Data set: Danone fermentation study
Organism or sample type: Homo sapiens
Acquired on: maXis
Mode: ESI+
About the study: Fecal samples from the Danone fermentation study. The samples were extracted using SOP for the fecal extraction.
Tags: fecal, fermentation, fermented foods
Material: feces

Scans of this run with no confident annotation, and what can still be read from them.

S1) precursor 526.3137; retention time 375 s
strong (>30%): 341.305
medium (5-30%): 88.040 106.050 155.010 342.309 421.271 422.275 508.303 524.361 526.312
Mass differences fit H2O to 508.303. Likely the lipid LPS 18:0 (C24H48NO9P, [M+H]+).

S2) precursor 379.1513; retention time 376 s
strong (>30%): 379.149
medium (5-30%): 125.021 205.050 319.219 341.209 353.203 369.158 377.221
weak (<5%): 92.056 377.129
Best ion formula, uncertain: C21H24NaO5+.

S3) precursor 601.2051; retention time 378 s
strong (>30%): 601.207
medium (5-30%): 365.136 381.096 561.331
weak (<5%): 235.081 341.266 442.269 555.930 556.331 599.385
Best ion formula, uncertain: C32H34NaO10+. A better scan would help confirm this.

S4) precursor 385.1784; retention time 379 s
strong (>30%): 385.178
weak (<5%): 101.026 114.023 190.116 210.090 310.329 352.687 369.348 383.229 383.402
No confident formula. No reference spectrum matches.

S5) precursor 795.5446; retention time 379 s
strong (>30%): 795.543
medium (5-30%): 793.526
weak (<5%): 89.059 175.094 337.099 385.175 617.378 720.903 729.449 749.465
Best ion formula, uncertain: C39H80NaO14+. Another ion of the same compound would help confirm this.

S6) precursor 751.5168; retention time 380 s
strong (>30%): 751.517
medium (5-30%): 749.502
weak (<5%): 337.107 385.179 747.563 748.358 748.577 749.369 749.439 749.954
Best ion formula, uncertain: C37H76NaO13+. Another ion of the same compound would help confirm this.

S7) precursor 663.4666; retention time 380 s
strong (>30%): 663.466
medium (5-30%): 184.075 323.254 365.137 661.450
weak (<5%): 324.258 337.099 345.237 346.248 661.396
Best ion formula, uncertain: C33H68NaO11+. Another ion of the same compound would help confirm this.

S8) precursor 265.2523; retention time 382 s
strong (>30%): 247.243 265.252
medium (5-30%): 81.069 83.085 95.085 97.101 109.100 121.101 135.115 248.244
Mass differences fit H2O to 247.243. Likely formula C18H34O2 ([M+H-H2O]+, ion C18H33O+).

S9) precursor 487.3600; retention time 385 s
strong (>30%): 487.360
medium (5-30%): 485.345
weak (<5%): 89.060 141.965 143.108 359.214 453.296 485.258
Best ion formula, uncertain: C25H52NaO7+. Another ion of the same compound would help confirm this.

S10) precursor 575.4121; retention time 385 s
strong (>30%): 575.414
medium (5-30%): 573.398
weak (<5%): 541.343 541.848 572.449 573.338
The ion is C29H60NaO9+. Another ion of the same compound would help confirm this.

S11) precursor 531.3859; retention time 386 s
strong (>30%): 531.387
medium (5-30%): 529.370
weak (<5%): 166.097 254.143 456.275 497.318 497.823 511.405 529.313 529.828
Best ion formula, uncertain: C27H56NaO8+. Another ion of the same compound would help confirm this.

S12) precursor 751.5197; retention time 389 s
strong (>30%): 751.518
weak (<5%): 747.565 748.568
Best ion formula, uncertain: C37H76NaO13+. Another ion of the same compound would help confirm this.

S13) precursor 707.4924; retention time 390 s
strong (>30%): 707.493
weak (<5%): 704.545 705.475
Best ion formula, uncertain: C35H72NaO12+. Another ion of the same compound would help confirm this.

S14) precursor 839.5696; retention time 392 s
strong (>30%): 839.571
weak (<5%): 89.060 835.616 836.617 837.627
Best ion formula, uncertain: C41H84NaO15+. Another ion of the same compound would help confirm this.

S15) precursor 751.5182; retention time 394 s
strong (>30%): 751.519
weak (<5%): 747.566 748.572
The ion is C37H76NaO13+. Another ion of the same compound would help confirm this.

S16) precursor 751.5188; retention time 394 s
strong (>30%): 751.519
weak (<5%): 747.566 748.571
The ion is C37H76NaO13+. Another ion of the same compound would help confirm this.

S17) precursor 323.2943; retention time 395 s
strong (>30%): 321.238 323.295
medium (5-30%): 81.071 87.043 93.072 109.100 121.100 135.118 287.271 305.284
Mass differences fit H2O to 305.284. The ion is C21H39O2+. A better scan would help confirm this.

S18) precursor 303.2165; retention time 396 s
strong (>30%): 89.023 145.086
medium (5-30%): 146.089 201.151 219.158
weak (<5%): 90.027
[M+H]+ of C16H30O5, probably dibutyl 2-butoxybutanedioate, CCCCOC(=O)CC(OCCCC)C(=O)OCCCC.
Possible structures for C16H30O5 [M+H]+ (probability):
- dibutyl 2-butoxybutanedioate, CCCCOC(=O)CC(OCCCC)C(=O)OCCCC, p=72%
- bis(2-methylpropyl) 2-(2-methylpropoxy)butanedioate, CC(C)COC(=O)CC(OCC(C)C)C(=O)OCC(C)C, p=3%
- something else, p=25%

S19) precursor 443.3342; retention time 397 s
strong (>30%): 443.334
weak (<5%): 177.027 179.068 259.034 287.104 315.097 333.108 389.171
The ion is C23H48NaO6+. Another ion of the same compound would help confirm this.

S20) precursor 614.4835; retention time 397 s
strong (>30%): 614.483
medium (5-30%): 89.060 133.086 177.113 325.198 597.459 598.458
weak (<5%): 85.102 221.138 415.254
Mass differences fit NH3 to 597.459. [M+NH4]+ of C31H64O10; a weak lead is CCCCCCCCCCCCCOCCOCCOCCOCCOCCOCCOCCOCCOCCO or something close to it. Class: Organooxygen compounds.
Possible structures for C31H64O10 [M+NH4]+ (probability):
- CCCCCCCCCCCCCOCCOCCOCCOCCOCCOCCOCCOCCOCCO, p=37%
- CC(C)CCCCCCCCCCOCCOCCOCCOCCOCCOCCOCCOCCOCCO, p=6%
- CCCCCCCCCCC(C)COCCOCCOCCOCCOCCOCCOCCOCCOCCO, p=4%
- something else, p=53%

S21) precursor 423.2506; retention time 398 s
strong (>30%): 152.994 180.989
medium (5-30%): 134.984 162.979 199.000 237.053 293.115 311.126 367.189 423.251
Mass differences fit C4H8 to 367.189. [M+H]+ of C20H39O7P, probably dibutyl 2-dibutoxyphosphorylbutanedioate, CCCCOC(=O)CC(C(=O)OCCCC)P(=O)(OCCCC)OCCCC.
Possible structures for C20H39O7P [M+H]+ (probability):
- dibutyl 2-dibutoxyphosphorylbutanedioate, CCCCOC(=O)CC(C(=O)OCCCC)P(=O)(OCCCC)OCCCC, p=76%
- something else, p=24%

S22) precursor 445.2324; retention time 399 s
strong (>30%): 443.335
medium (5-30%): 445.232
The ion is C20H39NaO7P+. Another ion of the same compound would help confirm this. Much of the strong signal is not assigned to this ion.

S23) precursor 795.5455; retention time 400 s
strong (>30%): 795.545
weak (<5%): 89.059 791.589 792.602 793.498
Best ion formula, uncertain: C39H80NaO14+. Another ion of the same compound would help confirm this.

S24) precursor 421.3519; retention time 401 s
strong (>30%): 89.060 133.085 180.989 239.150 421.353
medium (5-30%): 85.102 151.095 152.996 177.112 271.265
Likely formula C23H48O6 ([M+H]+, ion C23H49O6+). Class: Organooxygen compounds. A better scan would help confirm this.
Possible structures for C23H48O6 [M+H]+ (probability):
- 2-[2-[2-[2-(2-tridecoxyethoxy)ethoxy]ethoxy]ethoxy]ethanol, CCCCCCCCCCCCCOCCOCCOCCOCCOCCO, p=28%
- something else, p=72%

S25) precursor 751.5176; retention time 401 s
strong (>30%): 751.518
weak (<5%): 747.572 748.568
Best ion formula, uncertain: C37H76NaO13+. Another ion of the same compound would help confirm this.

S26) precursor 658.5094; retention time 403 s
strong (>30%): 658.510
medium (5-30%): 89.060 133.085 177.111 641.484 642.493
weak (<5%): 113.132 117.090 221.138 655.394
Mass differences fit NH3 to 641.484. [M+NH4]+ of C33H68O11; a weak lead is C13-Alcohol-10-ethoxylate, CCCCCCCCCCCCCOCCOCCOCCOCCOCCOCCOCCOCCOCCOCCO or something close to it.
Possible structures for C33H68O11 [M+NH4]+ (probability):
- C13-Alcohol-10-ethoxylate, CCCCCCCCCCCCCOCCOCCOCCOCCOCCOCCOCCOCCOCCOCCO, p=40%
- CC(C)CCCCCCCCCCOCCOCCOCCOCCOCCOCCOCCOCCOCCOCCO, p=7%
- something else, p=53%

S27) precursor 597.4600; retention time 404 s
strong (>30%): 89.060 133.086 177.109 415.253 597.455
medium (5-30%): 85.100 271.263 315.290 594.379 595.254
Likely formula C31H64O10 ([M+H]+, ion C31H65O10+). Class: Organooxygen compounds.
Possible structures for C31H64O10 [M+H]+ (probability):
- CCCCCCCCCCCCCOCCOCCOCCOCCOCCOCCOCCOCCOCCO, p=35%
- CCCCCCCCCCC(C)COCCOCCOCCOCCOCCOCCOCCOCCOCCO, p=4%
- CC(C)CCCCCCCCCCOCCOCCOCCOCCOCCOCCOCCOCCOCCO, p=4%
- CCCCCCCC(CCCCC)OCCOCCOCCOCCOCCOCCOCCOCCOCCO, p=3%
- something else, p=54%

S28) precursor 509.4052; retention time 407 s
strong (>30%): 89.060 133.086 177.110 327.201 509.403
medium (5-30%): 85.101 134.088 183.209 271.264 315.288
Likely formula C27H56O8 ([M+H]+, ion C27H57O8+).
Possible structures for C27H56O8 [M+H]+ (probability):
- CCCCCCCCCCCCCOCCOCCOCCOCCOCCOCCOCCO, p=27%
- CC(C)CCCCCCCCCCOCCOCCOCCOCCOCCOCCOCCO, p=11%
- something else, p=62%

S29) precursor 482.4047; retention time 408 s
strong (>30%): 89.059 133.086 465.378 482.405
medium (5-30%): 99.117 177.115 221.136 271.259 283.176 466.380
Mass differences fit NH3 to 465.378. Likely formula C25H52O7 ([M+NH4]+, ion C25H56NO7+). Class: Organooxygen compounds.
Possible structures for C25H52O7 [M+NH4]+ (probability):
- CCCCCCCCCCCCCOCCOCCOCCOCCOCCOCCO, p=33%
- CC(C)CCCCCCCCCCOCCOCCOCCOCCOCCOCCO, p=15%
- something else, p=52%

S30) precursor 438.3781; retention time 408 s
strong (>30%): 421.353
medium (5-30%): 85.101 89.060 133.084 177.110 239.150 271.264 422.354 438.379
Likely formula C23H48O6 ([M+NH4]+, ion C23H52NO6+). Class: Organooxygen compounds. A better scan would help confirm this.
Possible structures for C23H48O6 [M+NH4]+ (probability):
- 2-[2-[2-[2-(2-tridecoxyethoxy)ethoxy]ethoxy]ethoxy]ethanol, CCCCCCCCCCCCCOCCOCCOCCOCCOCCO, p=30%
- CCCCCCC(C)CCCCCOCCOCCOCCOCCOCCO (in silico), p=3%
- something else, p=67%
